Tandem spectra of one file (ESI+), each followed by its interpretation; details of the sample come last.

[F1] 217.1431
[79.0547,0.10] [C6H7+]
[81.0704,0.06] [C6H9+]
[83.0860,0.17] [C6H11+]
[93.0702,0.08] [C7H9+]
[97.1015,0.75] [C7H13+]
[107.0857,0.32] [C8H11+]
[111.0805,0.03]
[125.0960,1.00] [C8H13O+]
[135.0803,0.24] [C9H11O+]
[153.0907,0.18] [C9H13O2+]
[157.1220,0.08] [C9H17O2+]
[171.1013,0.03]
[185.1169,0.07] [C10H17O3+]
[203.1274,0.42] [C10H19O4+]
What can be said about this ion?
[M+H]+ of C11H20O4, probably Dimethyl azelate, COC(=O)CCCCCCCC(=O)OC. Class: Fatty Acyls. Eluted at 551 s.
Chance of each structure for C11H20O4 [M+H]+: Dimethyl azelate, COC(=O)CCCCCCCC(=O)OC 71%; 10-Methoxy-10-oxodecanoic acid, COC(=O)CCCCCCCCC(=O)O 4%; none of these 25%

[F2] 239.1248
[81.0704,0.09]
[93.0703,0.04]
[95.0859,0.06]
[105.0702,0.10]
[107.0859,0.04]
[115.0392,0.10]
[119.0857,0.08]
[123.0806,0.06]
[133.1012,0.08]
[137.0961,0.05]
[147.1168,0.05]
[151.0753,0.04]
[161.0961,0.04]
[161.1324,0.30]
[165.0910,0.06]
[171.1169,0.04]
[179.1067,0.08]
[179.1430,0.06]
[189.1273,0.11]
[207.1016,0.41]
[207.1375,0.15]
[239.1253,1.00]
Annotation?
Tentative composition C11H20NaO4+. Eluted at 551 s.

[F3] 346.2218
[81.0704,0.12] [C6H9+]
[91.0547,0.07] [C7H7+]
[95.0496,0.08] [C6H7O+]
[95.0859,0.13] [C7H11+]
[109.1014,0.09] [C8H13+]
[121.1013,0.06] [C9H13+]
[123.1169,0.05] [C9H15+]
[135.1167,0.05] [C10H15+]
[163.1117,0.09] [C11H15O+]
[205.1222,0.17]
[219.1380,0.07] [C14H19O2+]
[223.1324,0.05]
[237.1483,0.33] [C14H21O3+]
[247.1327,1.00] [C15H19O3+]
[247.2039,0.07]
[265.1427,0.12]
[265.2159,0.19]
[275.2003,0.16]
[279.1589,0.86] [C16H23O4+]
[293.2108,0.35]
[311.1849,0.05]
[311.2214,0.13]
Identity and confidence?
Ion C17H32NO6+, likely [M+NH4]+ of C17H28O6; structure open. Eluted at 552 s.

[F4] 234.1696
[79.0548,0.04]
[83.0861,0.07] [C6H11+]
[93.0704,0.04]
[97.1016,0.35] [C7H13+]
[107.0859,0.16] [C8H11+]
[125.0962,0.57] [C8H13O+]
[135.0805,0.16] [C9H11O+]
[153.0909,0.16] [C9H13O2+]
[157.1223,0.08] [C9H17O2+]
[171.1014,0.04]
[185.1171,0.14] [C10H17O3+]
[203.1277,1.00] [C10H19O4+]
[217.1433,0.06] [C11H21O4+]
Identity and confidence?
[M+NH4]+ of C11H20O4; best candidate, uncertain: Dimethyl azelate, COC(=O)CCCCCCCC(=O)OC. Class: Fatty Acyls. Eluted at 553 s.
Chance of each structure for C11H20O4 [M+NH4]+: Dimethyl azelate, COC(=O)CCCCCCCC(=O)OC 52%; 10-Methoxy-10-oxodecanoic acid, COC(=O)CCCCCCCCC(=O)O 6%; none of these 42%

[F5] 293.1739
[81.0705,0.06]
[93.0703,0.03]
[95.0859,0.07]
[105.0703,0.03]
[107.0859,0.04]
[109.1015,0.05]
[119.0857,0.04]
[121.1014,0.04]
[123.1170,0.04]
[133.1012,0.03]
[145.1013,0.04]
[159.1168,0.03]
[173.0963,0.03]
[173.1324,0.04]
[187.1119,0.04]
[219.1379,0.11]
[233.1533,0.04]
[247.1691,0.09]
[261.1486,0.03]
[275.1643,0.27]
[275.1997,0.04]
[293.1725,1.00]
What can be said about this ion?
Mass differences fit H2O to 275.1643, CH4O to 261.1486, CH2O2 to 247.1691, C2H4O2 to 233.1533. Small ions: 159.1168 C12H15+, 145.1013 C11H13+, 123.1170 C9H15+, 121.1014 C9H13+, 119.0857 C9H11+, 109.1015 C8H13+, 107.0859 C8H11+, 105.0703 C8H9+, 95.0859 C7H11+, 93.0703 C7H9+, 81.0705 C6H9+. Candidate ion formulas, none certain: C12H26ClN4O2+ (83% of fragment height). Eluted at 557 s.

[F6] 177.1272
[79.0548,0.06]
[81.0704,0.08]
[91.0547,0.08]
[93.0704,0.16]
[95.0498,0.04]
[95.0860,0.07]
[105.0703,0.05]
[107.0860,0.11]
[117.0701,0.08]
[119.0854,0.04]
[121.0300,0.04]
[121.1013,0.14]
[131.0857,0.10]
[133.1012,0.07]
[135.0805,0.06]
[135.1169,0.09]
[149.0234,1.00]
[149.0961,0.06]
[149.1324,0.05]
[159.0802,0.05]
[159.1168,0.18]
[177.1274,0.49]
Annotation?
Composition C12H17O+; not identified further. Eluted at 558 s.

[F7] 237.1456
[81.0705,0.07] [C6H9+]
[93.0704,0.06] [C7H9+]
[95.0860,0.12] [C7H11+]
[105.0704,0.03] [C8H9+]
[107.0859,0.07] [C8H11+]
[109.1015,0.07] [C8H13+]
[113.0236,0.13]
[119.0858,0.05] [C9H11+]
[121.1014,0.09] [C9H13+]
[123.0807,0.03] [C8H11O+]
[135.1169,0.06] [C10H15+]
[145.1011,0.06] [C11H13+]
[149.1326,0.03] [C11H17+]
[159.1168,0.06] [C12H15+]
[161.1324,0.08] [C12H17+]
[163.1117,0.05] [C11H15O+]
[177.1274,0.06] [C12H17O+]
[177.1637,0.04]
[201.1637,0.06]
[205.1223,0.06]
[219.1740,0.05]
[237.1463,1.00] [C12H22NaO3+ precursor]
What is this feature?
Tentative composition C12H22NaO3+. Eluted at 562 s.

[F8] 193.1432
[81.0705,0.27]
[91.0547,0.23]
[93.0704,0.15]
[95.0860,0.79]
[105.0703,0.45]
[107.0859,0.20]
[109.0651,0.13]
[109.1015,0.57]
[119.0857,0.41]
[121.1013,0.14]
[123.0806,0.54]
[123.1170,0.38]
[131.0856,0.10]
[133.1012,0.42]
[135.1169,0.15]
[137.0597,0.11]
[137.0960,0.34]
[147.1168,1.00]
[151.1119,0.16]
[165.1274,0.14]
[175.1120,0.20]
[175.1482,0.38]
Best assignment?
Not annotated. Eluted at 563 s.

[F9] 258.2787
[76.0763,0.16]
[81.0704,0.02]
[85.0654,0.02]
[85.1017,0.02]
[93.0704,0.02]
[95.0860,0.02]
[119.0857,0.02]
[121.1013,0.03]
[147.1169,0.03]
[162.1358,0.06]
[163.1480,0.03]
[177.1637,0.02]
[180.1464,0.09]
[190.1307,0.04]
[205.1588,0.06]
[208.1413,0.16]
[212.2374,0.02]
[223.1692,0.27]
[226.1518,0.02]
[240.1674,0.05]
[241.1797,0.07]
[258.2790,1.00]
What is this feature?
Small ions: 85.1017 C6H13+, 76.0763 C3H10NO+. Eluted at 564 s.

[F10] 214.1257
[102.0012,1.00] [C3H4NOS+]
[214.1259,0.42] [C11H20NOS+ precursor]
What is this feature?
[M+H]+ of C11H19NOS, probably Octhilinone, CCCCCCCCn1sccc1=O. A better scan would help confirm this. Eluted at 565 s.
Chance of each structure for C11H19NOS [M+H]+: Octhilinone, CCCCCCCCn1sccc1=O 88%; none of these 12%

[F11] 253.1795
[81.0705,0.46] [C6H9+]
[93.0704,0.30] [C7H9+]
[95.0860,0.51] [C7H11+]
[105.0702,0.27] [C8H9+]
[107.0859,0.35] [C8H11+]
[109.0652,0.36] [C7H9O+]
[109.1015,0.32] [C8H13+]
[119.0858,0.52] [C9H11+]
[121.1014,0.30] [C9H13+]
[123.0807,0.28] [C8H11O+]
[133.1013,0.47]
[135.0806,0.26] [C9H11O+]
[137.0962,0.33] [C9H13O+]
[147.1168,0.33] [C11H15+]
[161.1325,0.30] [C12H17+]
[175.1481,0.65] [C13H19+]
[193.1592,0.31] [C13H21O+]
[197.1172,0.78] [C11H17O3+]
[203.1431,0.46] [C14H19O+]
[221.1536,1.00] [C14H21O2+]
[235.1691,0.49] [C15H23O2+]
[253.1804,0.85] [C15H25O3+ precursor]
Identity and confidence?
Ion C15H25O3+, likely [M+H]+ of C15H24O3; structure open. Eluted at 565 s.

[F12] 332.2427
[81.0704,0.19] [C6H9+]
[88.0762,0.22]
[91.0547,0.08] [C7H7+]
[95.0859,0.23] [C7H11+]
[102.0917,0.16]
[109.1015,0.17] [C8H13+]
[119.0857,0.07] [C9H11+]
[121.1013,0.14] [C9H13+]
[123.1169,0.07] [C9H15+]
[135.1168,0.15] [C10H15+]
[137.0961,0.07] [C9H13O+]
[139.0753,0.12] [C8H11O2+]
[145.1012,0.07] [C11H13+]
[201.1637,0.43] [C15H21+]
[219.1742,0.40] [C15H23O+]
[237.1848,0.16] [C15H25O2+]
[247.1691,0.10] [C16H23O2+]
[251.2003,0.40] [C16H27O2+]
[265.1797,0.18] [C16H25O3+]
[270.2789,1.00]
[297.2068,0.11] [C17H29O4+]
[314.3049,0.08]
What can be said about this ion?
Composition C17H34NO5+; not identified further. A better scan would help confirm this. Eluted at 566 s.

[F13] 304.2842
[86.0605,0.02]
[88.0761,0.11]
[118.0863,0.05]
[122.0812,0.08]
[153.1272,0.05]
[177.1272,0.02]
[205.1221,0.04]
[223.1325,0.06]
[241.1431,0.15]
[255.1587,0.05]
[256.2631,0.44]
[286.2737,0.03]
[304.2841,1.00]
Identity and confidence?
Composition C17H38NO3+; not identified further. Eluted at 569 s.

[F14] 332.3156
[81.0704,0.13] [C6H9+]
[88.0762,0.10]
[91.0547,0.06] [C7H7+]
[95.0860,0.18] [C7H11+]
[102.0917,0.07]
[109.1015,0.11] [C8H13+]
[121.1014,0.11] [C9H13+]
[123.1170,0.06] [C9H15+]
[135.1169,0.11] [C10H15+]
[137.0960,0.05] [C9H13O+]
[145.1011,0.05]
[201.1637,0.23]
[203.1797,0.06]
[219.1743,0.19]
[237.1848,0.18]
[247.1694,0.08]
[251.2004,0.30]
[265.1798,0.11]
[270.2789,0.49] [C17H36NO+]
[283.1901,0.07]
[297.2067,0.07]
[332.3153,1.00] [C19H42NO3+ precursor]
Identity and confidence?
Tentative composition C19H42NO3+. Eluted at 570 s.

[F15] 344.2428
[81.0704,0.22] [C6H9+]
[93.0703,0.18] [C7H9+]
[95.0859,0.37] [C7H11+]
[109.1014,0.43] [C8H13+]
[119.0857,0.32] [C9H11+]
[121.1014,0.25] [C9H13+]
[133.1012,0.23]
[135.0805,0.16] [C9H11O+]
[135.1168,0.22] [C10H15+]
[137.0961,0.28] [C9H13O+]
[153.0910,0.29] [C9H13O2+]
[165.0910,0.16] [C10H13O2+]
[189.1636,0.16] [C14H21+]
[213.1637,0.59] [C16H21+]
[215.1791,0.17] [C16H23+]
[231.1742,0.60] [C16H23O+]
[249.1847,0.99] [C16H25O2+]
[259.1691,0.46] [C17H23O2+]
[277.1795,1.00]
[295.1900,0.72]
[309.2060,0.23] [C18H29O4+]
[327.2167,0.16] [C18H31O5+]
Identity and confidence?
Ion C18H34NO5+, likely [M+NH4]+ of C18H30O5; structure open. Eluted at 570 s.

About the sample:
Source given for the study: environmental samples
Instrument: Q Exactive
This injection: treatment: xenobiotic mix spike; setting: coastal seawater pier; time: 20 h; material: seawater extracted on PPL resin; storage ph: 2; dose: 0 ng
Dataset: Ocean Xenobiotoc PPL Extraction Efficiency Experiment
